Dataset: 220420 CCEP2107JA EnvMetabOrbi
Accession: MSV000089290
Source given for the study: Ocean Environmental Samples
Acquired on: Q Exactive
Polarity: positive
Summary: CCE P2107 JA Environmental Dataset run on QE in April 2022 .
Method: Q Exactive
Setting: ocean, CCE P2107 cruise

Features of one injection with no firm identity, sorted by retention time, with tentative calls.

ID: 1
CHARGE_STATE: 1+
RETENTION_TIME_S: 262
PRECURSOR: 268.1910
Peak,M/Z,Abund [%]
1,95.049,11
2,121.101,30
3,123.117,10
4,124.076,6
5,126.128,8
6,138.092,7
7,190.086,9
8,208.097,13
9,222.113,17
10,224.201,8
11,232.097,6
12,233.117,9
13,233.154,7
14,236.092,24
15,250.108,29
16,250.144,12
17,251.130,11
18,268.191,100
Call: The ion is C15H26NO3+.

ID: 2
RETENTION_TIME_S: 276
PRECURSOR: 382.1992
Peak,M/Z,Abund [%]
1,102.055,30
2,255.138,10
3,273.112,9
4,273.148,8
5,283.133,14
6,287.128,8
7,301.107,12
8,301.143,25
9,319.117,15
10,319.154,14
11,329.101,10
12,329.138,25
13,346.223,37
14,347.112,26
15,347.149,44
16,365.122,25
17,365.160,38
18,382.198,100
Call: Probably not a sample metabolite as such: calcium adduct ion, CaC15H33N3O4Na+. Confidence 0.56.

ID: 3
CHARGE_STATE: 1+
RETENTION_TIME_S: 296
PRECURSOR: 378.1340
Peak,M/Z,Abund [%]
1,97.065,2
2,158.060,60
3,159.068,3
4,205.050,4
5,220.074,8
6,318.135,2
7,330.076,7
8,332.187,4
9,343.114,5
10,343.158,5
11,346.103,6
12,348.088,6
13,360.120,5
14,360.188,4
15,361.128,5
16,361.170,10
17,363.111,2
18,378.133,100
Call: Ion C22H20NO5+, likely [M+H]+ of C22H19NO5; structure open. Confidence 0.88.
Peak formulas, by exact mass: 97.065: C6H9O+; 158.060: C10H8NO+; 205.050: C11H9O4+ (loss of C11H11NO); 220.074: C12H12O4+•; 330.076: C20H12NO4+ (loss of C2H8O); 348.088: C20H14NO5+ (loss of C2H6); 378.133: C22H20NO5+ (precursor)
